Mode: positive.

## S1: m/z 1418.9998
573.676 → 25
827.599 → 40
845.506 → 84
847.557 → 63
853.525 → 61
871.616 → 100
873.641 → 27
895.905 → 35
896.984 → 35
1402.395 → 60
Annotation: Ion formula probably C77H146NO17P2+. Much of the strong signal is not assigned to this ion. Retention time: 65.9 min.

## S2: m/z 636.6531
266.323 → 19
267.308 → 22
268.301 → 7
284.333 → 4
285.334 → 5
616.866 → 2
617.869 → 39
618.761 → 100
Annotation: Likely inorganic or metal-containing ion. A better scan would help confirm this. Estimated probability 0.78. Retention time: 65.9 min.

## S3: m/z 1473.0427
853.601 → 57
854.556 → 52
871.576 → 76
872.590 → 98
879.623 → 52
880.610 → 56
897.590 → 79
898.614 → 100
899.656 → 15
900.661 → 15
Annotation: Ion formula probably C81H152NO17P2+. A better scan would help confirm this. Much of the strong signal is not assigned to this ion. Retention time: 66.0 min.

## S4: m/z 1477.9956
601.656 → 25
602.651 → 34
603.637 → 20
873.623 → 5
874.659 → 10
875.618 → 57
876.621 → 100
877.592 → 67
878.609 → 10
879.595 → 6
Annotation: Ion formula probably C81H148NaO17P2+. A better scan would help confirm this. Much of the strong signal is not assigned to this ion. Retention time: 66.2 min.

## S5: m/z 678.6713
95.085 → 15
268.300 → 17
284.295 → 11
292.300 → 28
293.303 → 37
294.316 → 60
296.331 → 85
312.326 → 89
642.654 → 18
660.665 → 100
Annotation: A weak lead: Cer 44:1;O2, C44H87NO3, [M+H]+. Estimated probability 0.65. Retention time: 66.2 min.
Peak assignments: 95.085 C7H11+; 268.300 C18H38N+; 284.295 C18H38NO+; 292.300 C20H38N+; 294.316 C20H40N+; 296.331 C20H42N+; 312.326 C20H42NO+; 642.654 C44H84NO+ (loss of 2 H2O); 660.665 C44H86NO2+ (loss of H2O)

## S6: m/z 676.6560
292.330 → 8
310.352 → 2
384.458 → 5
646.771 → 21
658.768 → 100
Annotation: The ion is C44H86NO3+. A better scan would help confirm this. Much of the strong signal is not assigned to this ion. Retention time: 66.3 min.

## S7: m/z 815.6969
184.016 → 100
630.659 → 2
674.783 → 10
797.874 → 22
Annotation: Probably SM 42:1;O2, C47H96N2O6P, as [M]+. Estimated probability 0.72. Retention time: 66.3 min.
Peak assignments: 184.016 C7H7NO3P+

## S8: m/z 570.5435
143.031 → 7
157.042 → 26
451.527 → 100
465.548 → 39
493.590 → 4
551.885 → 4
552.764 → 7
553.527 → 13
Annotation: Ion formula probably C35H72NO4+. Retention time: 66.4 min.

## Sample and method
Sample origin: Homo sapiens
Acquired on: LTQ Orbitrap Velos
Sample metadata: time: 7 hours; material: Calu-3 2B4 cells; method: lipidomics, positive mode; treatment: MERS-CoV delta35 mutant infection
Data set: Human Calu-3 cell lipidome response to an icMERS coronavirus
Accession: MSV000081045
